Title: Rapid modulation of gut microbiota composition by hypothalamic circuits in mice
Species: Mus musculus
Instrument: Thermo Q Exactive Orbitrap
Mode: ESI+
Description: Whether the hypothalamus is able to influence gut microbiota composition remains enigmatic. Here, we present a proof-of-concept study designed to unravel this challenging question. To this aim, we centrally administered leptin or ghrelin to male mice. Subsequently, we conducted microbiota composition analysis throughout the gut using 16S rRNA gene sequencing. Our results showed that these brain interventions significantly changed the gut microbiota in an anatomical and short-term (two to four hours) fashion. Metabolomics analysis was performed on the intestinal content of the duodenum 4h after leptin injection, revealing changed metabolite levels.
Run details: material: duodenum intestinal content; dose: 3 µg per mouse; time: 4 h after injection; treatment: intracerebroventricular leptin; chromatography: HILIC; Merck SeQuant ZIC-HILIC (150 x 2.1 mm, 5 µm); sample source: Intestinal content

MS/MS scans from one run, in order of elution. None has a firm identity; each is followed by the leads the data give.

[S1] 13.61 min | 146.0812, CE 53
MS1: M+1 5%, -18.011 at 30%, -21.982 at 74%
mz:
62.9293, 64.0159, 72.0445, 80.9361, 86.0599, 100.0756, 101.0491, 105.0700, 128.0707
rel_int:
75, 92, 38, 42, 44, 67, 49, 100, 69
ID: Neutral losses: H2O to 128.0707, CH2O2 to 100.0756, C2H4O2 to 86.0599. Assigned ions: 128.0707 C6H10NO2+, 100.0756 C5H10NO+, 86.0599 C4H8NO+, 72.0445 C3H6NO+. The ion is C6H12NO3+. (p = 0.92)

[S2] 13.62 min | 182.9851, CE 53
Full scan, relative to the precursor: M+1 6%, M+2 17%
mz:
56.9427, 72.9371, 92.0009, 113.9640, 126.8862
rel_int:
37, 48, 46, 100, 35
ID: Likely inorganic or metal-containing ion. (p = 0.65)

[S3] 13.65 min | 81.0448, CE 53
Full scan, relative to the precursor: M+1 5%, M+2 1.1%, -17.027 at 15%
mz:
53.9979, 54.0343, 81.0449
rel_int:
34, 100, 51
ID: Neutral losses: HCN to 54.0343. Ion C4H5N2+, likely [M+H]+ of C4H4N2; structure open. (p = 0.77).
Possible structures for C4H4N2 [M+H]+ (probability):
Pyrimidine, c1cncnc1 (0.30)
Pyrazine, c1cnccn1 (0.14)
Pyridazine, c1ccnnc1 (0.07)
none of these (0.49)

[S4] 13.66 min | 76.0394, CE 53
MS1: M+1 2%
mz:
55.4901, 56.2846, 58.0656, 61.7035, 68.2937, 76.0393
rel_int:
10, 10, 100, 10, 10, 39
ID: The ion is C2H6NO2+. This scan alone may not settle the call. Some main peaks are unassigned, so the spectrum may be mixed.

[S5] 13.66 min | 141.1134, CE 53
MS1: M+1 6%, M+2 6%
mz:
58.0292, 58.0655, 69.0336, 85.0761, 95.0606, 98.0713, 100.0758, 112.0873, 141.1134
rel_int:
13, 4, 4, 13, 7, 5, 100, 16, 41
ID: The ion is C6H13N4+.

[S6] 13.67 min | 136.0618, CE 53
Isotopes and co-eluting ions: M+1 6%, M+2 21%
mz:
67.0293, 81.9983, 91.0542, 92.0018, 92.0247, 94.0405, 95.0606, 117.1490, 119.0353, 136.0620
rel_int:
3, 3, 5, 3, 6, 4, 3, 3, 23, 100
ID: Neutral losses: NH3 to 119.0353. The ion is C5H6N5+. Class: Imidazopyrimidines. This scan alone may not settle the call. (p = 0.98)

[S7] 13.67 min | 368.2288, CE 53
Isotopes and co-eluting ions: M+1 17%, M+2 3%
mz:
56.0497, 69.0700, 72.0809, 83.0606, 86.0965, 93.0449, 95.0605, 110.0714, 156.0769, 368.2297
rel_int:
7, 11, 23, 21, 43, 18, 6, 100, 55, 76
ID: Fragments: 156.0769 C6H10N3O2+, 110.0714 C5H8N3+, 93.0449 C5H5N2+, 86.0965 C5H12N+, 83.0606 C4H7N2+, 72.0809 C4H10N+. Ion C17H30N5O4+, likely [M+H]+ of C17H29N5O4; structure open. (p = 0.97).
Possible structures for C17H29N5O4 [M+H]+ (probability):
CCC(C)C(N)C(=O)NC(C(=O)NC(Cc1cnc[nH]1)C(=O)O)C(C)C (0.30)
CC(C)CC(N)C(=O)NC(C(=O)NC(Cc1cnc[nH]1)C(=O)O)C(C)C (0.03)
none of these (0.67)

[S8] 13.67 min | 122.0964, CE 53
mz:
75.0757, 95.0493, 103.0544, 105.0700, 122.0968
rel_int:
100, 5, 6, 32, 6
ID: Neutral losses: NH3 to 105.0700. Best ion formula, uncertain: C8H12N+. This spectrum alone may not be enough to confirm it. Some main peaks are unassigned, so the spectrum may be mixed. The spectrum may be mixed.

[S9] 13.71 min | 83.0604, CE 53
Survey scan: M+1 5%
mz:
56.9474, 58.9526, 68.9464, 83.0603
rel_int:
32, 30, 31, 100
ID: Best ion formula, uncertain: C4H7N2+.

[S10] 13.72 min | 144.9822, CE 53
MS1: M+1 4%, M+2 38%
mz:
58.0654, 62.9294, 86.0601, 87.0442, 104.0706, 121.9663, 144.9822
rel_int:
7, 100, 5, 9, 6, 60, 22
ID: Likely inorganic or metal-containing ion. This scan alone may not settle the call. (p = 0.78)

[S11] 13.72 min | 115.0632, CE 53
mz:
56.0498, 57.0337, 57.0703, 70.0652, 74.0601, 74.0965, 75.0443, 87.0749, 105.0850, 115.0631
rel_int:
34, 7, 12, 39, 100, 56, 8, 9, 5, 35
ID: Small ions: 75.0443 C3H7O2+, 74.0601 C3H8NO+, 70.0652 C4H8N+, 57.0703 C4H9+, 57.0337 C3H5O+, 56.0498 C3H6N+. The spectrum may be mixed.

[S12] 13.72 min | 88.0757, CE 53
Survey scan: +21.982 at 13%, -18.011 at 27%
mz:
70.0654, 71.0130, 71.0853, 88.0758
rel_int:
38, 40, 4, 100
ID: Neutral losses: H2O to 70.0654. The ion is C4H10NO+. This scan alone may not settle the call.

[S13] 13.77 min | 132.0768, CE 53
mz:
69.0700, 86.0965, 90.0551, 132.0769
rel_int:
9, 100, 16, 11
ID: The ion is C4H10N3O2+. Some main peaks are unassigned, so the spectrum may be mixed. The spectrum may be mixed.

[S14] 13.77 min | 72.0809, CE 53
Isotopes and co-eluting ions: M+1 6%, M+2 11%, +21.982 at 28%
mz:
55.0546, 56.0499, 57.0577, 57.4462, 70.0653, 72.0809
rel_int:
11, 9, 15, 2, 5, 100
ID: Neutral losses: NH3 to 55.0546. Main product ions: 56.0499 C3H6N+, 55.0546 C4H7+. The ion is C4H10N+. (p = 1.00)

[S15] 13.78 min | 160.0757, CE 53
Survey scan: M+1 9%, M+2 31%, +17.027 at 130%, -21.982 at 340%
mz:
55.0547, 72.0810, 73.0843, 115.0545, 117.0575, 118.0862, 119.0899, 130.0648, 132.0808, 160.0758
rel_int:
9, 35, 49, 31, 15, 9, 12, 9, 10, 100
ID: Neutral losses: CO to 132.0808, CH2O to 130.0648, CH3NO to 115.0545. Fragment formulas: 132.0808 C9H10N+, 115.0545 C9H7+. Ion C10H10NO+, likely [M+H]+ of C10H9NO; structure open.

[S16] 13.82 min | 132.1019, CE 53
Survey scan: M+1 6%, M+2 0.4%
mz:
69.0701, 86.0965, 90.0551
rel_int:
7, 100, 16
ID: Neutral losses: C3H6 to 90.0551, CH2O2 to 86.0965. Peaks explained: 90.0551 C3H8NO2+, 86.0965 C5H12N+, 69.0701 C5H9+. Tentatively Leucine, CC(C)CC(N)C(=O)O or a related isomer (C6H13NO2, [M+H]+). Class: Carboxylic acids and derivatives. (p = 0.55).
Possible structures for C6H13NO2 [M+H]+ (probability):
Leucine, CC(C)CC(N)C(=O)O (0.55)
Isoleucine, CCC(C)C(N)C(=O)O (0.06)
none of these (0.39)

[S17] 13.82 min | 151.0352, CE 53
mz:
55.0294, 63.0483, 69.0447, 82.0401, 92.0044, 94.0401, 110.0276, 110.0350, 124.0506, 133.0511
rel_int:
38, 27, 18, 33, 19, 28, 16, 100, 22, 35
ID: Small ions: 82.0401 C3H4N3+. The spectrum may be mixed.

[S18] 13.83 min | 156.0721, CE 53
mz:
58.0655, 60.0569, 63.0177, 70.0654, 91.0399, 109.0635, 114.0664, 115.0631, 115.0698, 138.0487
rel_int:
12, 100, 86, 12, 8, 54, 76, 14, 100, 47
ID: No annotation.

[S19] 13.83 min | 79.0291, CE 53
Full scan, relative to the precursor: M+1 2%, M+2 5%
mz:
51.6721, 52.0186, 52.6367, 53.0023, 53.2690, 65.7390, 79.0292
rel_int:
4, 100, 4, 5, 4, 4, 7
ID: Neutral losses: HCN to 52.0186. Ion C4H3N2+, likely [M+H]+ of C4H2N2; structure open. (p = 0.84)

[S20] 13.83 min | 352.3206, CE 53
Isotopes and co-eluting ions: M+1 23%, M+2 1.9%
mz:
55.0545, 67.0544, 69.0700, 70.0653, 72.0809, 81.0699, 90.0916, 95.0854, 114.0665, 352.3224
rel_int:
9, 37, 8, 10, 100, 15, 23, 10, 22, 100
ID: Fragments: 90.0916 C4H12NO+, 81.0699 C6H9+, 72.0809 C4H10N+, 67.0544 C5H7+. Tentatively 2-(dimethylamino)ethyl (9Z,12Z)-octadeca-9,12-dienoate, CCCCCC=CCC=CCCCCCCCC(=O)OCCN(C)C or a related isomer (C22H41NO2, [M+H]+). Class: Fatty Acyls. (p = 0.56).
Possible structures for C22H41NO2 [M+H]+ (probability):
2-(dimethylamino)ethyl (9Z,12Z)-octadeca-9,12-dienoate, CCCCCC=CCC=CCCCCCCCC(=O)OCCN(C)C (0.56)
N-(1-hydroxybutan-2-yl)octadeca-9,12-dienamide, CCCCCC=CCC=CCCCCCCCC(=O)NC(CC)CO (0.05)
none of these (0.39)

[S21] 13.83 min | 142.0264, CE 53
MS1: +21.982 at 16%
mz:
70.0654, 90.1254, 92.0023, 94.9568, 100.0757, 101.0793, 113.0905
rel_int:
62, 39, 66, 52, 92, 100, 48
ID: Best ion formula, uncertain: C2H9NO4P+. This scan alone may not settle the call. Some main peaks are unassigned, so the spectrum may be mixed.

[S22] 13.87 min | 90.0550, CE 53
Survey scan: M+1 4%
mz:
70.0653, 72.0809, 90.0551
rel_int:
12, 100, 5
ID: The ion is C3H8NO2+. Some main peaks are unassigned, so the spectrum may be mixed.

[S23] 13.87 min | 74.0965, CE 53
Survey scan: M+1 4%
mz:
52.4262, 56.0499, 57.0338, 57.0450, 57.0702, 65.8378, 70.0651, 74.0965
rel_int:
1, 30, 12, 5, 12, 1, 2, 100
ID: Neutral losses: NH3 to 57.0702. Best ion formula, uncertain: C4H12N+.

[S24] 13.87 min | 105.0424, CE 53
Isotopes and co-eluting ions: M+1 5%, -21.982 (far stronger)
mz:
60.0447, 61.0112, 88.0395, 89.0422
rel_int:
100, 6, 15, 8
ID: Best ion formula, uncertain: C4H6N2Na+. This scan alone may not settle the call. Some main peaks are unassigned, so the spectrum may be mixed.

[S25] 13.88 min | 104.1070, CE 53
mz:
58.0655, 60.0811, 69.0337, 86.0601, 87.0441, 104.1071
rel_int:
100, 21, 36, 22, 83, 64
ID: Neutral losses: C2H6O to 58.0655. Peaks explained: 60.0811 C3H10N+, 58.0655 C3H8N+. Best structure, with high confidence: Choline, C[N+](C)(C)CCO (C5H14NO, [M]+). The spectrum may be mixed.

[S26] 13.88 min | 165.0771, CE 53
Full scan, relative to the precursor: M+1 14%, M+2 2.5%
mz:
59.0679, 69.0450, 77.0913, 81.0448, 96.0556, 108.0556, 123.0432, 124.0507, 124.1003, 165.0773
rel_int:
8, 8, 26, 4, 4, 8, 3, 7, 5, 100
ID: Peaks explained: 124.0507 C5H6N3O+, 108.0556 C5H6N3+, 81.0448 C4H5N2+, 69.0450 C3H5N2+. Ion C7H9N4O+, likely [M+H]+ of C7H8N4O; structure open.

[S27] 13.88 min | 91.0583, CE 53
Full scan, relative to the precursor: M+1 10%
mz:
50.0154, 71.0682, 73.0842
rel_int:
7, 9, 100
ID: The ion is C3H8NO2+. The selected precursor is its M+1 isotope peak.

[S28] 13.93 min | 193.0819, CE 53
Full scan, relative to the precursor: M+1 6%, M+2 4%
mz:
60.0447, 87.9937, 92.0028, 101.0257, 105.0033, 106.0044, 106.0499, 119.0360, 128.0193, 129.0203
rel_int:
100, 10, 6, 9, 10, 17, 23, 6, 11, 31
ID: Main product ions: 106.0499 C3H8NO3+, 60.0447 C2H6NO+. Best ion formula, uncertain: C6H13N2O5+. (p = 0.65).
Possible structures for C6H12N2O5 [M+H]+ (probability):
H-ser-ser-oh, NC(CO)C(=O)NC(CO)C(=O)O (0.13)
none of these (0.87)

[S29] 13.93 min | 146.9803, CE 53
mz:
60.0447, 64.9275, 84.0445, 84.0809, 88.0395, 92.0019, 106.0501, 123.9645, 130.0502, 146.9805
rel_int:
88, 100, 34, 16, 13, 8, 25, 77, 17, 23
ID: No confident match or formula. The spectrum may be mixed.

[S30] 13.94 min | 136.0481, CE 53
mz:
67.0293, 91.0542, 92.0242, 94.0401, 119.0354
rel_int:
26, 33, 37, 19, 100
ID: The ion is C4H7N3NaO+. Another ion of the same compound would help confirm this. The spectrum may be mixed.

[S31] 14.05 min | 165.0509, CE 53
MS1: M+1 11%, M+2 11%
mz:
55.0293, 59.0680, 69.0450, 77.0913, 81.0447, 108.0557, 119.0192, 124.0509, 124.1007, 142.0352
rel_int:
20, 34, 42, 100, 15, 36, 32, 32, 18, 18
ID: Small ions: 55.0293 C2H3N2+.

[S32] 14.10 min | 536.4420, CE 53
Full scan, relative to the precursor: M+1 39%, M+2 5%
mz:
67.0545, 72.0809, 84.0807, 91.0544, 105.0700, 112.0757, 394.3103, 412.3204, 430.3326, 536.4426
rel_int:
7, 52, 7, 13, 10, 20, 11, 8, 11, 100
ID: Fragments: 112.0757 C6H10NO+, 105.0700 C8H9+, 91.0544 C7H7+, 84.0807 C5H10N+, 72.0809 C4H10N+, 67.0545 C5H7+. Best ion formula, uncertain: C31H58N3O4+. (p = 0.89)

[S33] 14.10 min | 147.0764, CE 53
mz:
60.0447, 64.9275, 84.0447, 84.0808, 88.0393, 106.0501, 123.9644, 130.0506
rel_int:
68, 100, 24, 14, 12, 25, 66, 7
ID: Fragment formulas: 106.0501 C3H8NO3+, 84.0447 C4H6NO+, 60.0447 C2H6NO+. The ion is C5H11N2O3+. Some main peaks are unassigned, so the spectrum may be mixed. The spectrum may be mixed.

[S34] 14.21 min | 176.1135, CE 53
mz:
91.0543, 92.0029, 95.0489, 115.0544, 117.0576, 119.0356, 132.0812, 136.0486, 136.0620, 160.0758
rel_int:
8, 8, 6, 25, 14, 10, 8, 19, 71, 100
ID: No annotation.
